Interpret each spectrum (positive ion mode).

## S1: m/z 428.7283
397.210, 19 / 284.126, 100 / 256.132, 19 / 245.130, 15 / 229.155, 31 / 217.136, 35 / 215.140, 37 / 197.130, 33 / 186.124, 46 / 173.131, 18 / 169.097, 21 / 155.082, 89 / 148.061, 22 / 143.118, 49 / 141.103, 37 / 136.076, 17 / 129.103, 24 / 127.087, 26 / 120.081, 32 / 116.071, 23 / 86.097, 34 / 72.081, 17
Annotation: Small ions: 173.131 C13H17+, 116.071 C5H10NO2+, 86.097 C5H12N+, 72.081 C4H10N+. Observed at 3.1 min.

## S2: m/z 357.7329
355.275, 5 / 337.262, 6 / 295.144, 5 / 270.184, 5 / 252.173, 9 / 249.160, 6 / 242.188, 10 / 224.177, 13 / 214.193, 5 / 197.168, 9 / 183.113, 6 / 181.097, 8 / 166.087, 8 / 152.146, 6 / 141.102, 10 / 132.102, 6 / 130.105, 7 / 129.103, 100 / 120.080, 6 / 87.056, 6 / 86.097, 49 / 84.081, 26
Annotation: Small ions: 141.102 C7H13N2O+, 132.102 C6H14NO2+, 87.056 C3H7N2O+, 86.097 C5H12N+, 84.081 C5H10N+. Observed at 3.1 min.

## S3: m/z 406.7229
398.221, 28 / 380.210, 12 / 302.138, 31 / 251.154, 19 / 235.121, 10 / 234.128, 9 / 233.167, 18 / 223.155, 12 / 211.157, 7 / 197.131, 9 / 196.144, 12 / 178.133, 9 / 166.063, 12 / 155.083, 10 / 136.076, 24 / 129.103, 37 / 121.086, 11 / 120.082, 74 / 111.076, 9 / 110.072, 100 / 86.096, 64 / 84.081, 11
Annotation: Small ions: 86.096 C5H12N+, 84.081 C5H10N+. Observed at 3.1 min.

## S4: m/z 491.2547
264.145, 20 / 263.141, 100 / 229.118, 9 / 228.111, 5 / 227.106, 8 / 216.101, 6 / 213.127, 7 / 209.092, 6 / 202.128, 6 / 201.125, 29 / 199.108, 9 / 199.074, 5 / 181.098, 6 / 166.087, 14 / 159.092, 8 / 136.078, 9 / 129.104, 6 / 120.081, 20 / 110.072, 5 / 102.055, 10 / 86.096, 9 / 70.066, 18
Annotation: Small ions: 102.055 C4H8NO2+, 86.096 C5H12N+, 70.066 C4H8N+. Formula candidates: C26H39N2O5S+, score 0.10. Observed at 3.1 min.

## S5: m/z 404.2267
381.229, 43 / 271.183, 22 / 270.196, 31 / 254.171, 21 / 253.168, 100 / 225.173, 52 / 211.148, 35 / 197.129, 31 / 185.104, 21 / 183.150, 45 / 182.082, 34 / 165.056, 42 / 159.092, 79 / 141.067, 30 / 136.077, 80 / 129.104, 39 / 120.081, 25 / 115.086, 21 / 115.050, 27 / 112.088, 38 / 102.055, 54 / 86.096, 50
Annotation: Small ions: 115.086 C5H11N2O+, 102.055 C4H8NO2+, 86.096 C5H12N+. Observed at 3.1 min.

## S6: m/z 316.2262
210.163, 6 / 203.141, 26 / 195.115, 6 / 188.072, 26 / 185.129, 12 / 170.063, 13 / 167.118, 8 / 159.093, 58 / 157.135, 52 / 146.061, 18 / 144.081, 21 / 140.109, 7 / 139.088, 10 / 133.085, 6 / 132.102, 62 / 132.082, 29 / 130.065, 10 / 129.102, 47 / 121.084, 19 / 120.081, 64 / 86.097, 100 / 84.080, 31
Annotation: Small ions: 144.081 C10H10N+, 86.097 C5H12N+, 84.080 C5H10N+. Observed at 3.2 min.

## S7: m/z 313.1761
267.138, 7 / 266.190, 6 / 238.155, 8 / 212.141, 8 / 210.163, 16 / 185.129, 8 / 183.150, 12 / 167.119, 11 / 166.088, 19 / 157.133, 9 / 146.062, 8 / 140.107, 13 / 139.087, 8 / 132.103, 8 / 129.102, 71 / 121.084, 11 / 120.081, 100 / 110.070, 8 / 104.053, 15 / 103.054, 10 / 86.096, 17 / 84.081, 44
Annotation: Neutral losses: C6H10O4 to 167.119. Small ions: 157.133 C8H17N2O+, 103.054 C8H7+, 86.096 C5H12N+, 84.081 C5H10N+. Observed at 3.2 min.

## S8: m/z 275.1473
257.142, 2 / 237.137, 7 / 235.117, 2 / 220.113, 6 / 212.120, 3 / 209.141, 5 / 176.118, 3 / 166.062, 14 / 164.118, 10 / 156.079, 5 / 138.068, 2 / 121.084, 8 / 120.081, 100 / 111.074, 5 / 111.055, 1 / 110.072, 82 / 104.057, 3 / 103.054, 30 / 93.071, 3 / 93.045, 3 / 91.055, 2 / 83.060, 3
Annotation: Small ions: 103.054 C8H7+. Formula candidates: C14H19N4O2+, score 0.30. Observed at 3.2 min.

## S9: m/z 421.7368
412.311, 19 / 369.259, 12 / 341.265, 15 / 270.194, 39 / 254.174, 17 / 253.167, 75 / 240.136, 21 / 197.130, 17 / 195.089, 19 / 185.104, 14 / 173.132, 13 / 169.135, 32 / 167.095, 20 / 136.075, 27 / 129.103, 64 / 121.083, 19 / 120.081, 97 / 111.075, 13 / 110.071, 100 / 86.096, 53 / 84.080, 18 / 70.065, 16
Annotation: Small ions: 173.132 C13H17+, 86.096 C5H12N+, 84.080 C5H10N+, 70.065 C4H8N+. Observed at 3.2 min.

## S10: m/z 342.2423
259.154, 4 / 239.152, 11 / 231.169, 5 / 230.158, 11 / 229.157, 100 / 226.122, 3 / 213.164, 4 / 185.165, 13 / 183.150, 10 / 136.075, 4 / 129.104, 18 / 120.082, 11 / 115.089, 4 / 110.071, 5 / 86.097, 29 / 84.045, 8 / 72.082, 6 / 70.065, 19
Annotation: Small ions: 86.097 C5H12N+, 70.065 C4H8N+. Formula candidates: C22H32NO2+, score 0.17. Observed at 3.2 min.

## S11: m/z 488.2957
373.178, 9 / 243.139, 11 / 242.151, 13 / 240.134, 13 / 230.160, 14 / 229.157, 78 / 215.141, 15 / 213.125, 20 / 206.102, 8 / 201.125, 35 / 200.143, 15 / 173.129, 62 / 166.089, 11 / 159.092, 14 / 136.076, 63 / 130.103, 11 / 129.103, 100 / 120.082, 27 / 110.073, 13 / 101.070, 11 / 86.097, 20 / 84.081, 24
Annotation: Small ions: 101.070 C4H9N2O+, 86.097 C5H12N+, 84.081 C5H10N+. Observed at 3.2 min.

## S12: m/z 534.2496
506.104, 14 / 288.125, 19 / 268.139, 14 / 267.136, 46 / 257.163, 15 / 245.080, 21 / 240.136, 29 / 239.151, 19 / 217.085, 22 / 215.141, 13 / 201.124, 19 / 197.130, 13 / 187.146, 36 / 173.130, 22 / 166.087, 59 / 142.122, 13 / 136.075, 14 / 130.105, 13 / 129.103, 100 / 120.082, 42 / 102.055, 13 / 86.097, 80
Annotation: Small ions: 102.055 C4H8NO2+, 86.097 C5H12N+. Observed at 3.3 min.

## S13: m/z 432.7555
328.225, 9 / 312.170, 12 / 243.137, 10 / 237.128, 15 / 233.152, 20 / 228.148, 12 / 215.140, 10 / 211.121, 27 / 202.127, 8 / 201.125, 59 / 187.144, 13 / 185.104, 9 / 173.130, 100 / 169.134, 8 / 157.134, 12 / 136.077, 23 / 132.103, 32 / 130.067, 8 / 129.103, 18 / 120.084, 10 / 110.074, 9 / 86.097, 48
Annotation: Small ions: 86.097 C5H12N+. Observed at 3.3 min.

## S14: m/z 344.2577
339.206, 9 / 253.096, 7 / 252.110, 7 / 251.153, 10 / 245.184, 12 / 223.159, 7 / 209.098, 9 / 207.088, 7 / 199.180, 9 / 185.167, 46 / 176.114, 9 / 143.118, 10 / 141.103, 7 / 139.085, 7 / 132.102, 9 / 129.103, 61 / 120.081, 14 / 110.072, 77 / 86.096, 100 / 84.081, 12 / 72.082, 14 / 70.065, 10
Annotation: Small ions: 143.118 C7H15N2O+, 86.096 C5H12N+, 84.081 C5H10N+, 70.065 C4H8N+. Observed at 3.3 min.

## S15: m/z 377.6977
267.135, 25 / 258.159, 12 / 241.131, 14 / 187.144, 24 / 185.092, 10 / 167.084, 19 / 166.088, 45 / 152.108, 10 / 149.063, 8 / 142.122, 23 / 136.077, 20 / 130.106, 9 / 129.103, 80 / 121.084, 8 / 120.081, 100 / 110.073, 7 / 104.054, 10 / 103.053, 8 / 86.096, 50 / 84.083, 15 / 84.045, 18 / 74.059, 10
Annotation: Small ions: 103.053 C8H7+, 86.096 C5H12N+, 84.045 C4H6NO+, 74.059 C3H8NO+. Observed at 3.3 min.

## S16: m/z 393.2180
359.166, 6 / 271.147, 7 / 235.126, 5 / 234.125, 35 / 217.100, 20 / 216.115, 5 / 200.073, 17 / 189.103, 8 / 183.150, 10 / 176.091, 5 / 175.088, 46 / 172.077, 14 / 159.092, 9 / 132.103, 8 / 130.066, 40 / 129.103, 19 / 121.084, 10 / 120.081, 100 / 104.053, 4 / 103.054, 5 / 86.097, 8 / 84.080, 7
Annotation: Small ions: 86.097 C5H12N+, 84.080 C5H10N+. Observed at 3.3 min.

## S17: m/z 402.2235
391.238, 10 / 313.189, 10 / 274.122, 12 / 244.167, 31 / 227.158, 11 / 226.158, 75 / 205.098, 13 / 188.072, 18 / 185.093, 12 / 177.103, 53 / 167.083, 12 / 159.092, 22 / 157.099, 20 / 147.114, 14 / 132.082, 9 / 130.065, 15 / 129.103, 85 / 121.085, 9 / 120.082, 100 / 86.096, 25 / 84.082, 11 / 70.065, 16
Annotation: Small ions: 130.065 C9H8N+, 86.096 C5H12N+, 70.065 C4H8N+. Observed at 3.3 min.

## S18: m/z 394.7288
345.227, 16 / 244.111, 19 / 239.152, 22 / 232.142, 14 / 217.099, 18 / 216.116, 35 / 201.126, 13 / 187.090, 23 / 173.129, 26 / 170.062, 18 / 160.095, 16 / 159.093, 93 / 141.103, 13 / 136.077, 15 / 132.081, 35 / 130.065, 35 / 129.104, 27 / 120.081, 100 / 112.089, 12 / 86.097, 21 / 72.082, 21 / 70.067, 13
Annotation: No annotation. Observed at 3.3 min.

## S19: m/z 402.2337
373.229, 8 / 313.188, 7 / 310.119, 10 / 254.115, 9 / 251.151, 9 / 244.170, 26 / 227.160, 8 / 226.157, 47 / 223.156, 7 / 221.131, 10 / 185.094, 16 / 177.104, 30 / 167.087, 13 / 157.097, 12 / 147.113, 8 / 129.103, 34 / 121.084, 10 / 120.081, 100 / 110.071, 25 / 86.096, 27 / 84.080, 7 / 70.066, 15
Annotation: Small ions: 86.096 C5H12N+, 84.080 C5H10N+, 70.066 C4H8N+. Observed at 3.3 min.

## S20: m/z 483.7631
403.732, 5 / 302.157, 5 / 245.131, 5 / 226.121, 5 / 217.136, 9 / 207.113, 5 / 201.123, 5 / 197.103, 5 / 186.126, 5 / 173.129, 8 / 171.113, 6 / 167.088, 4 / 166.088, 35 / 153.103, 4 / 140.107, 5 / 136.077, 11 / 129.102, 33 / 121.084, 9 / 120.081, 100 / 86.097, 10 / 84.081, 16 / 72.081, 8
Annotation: Small ions: 140.107 C8H14NO+, 86.097 C5H12N+, 84.081 C5H10N+, 72.081 C4H10N+. Observed at 3.4 min.

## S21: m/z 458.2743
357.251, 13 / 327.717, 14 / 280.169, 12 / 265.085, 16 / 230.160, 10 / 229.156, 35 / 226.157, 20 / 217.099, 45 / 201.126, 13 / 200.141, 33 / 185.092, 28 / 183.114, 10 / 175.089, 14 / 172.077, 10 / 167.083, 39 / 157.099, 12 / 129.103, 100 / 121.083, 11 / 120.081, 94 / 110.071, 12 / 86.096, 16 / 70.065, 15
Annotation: Small ions: 86.096 C5H12N+, 70.065 C4H8N+. Observed at 3.4 min.

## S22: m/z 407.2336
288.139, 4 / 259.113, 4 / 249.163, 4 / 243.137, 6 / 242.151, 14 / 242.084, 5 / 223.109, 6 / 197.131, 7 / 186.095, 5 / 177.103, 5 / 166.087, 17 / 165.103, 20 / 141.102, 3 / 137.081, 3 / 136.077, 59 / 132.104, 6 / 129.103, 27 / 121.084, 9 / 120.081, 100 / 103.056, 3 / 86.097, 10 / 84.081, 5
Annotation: Small ions: 86.097 C5H12N+, 84.081 C5H10N+. Observed at 3.4 min.

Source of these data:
Sample origin: Mus musculus
Mass spectrometer: impact
Preparation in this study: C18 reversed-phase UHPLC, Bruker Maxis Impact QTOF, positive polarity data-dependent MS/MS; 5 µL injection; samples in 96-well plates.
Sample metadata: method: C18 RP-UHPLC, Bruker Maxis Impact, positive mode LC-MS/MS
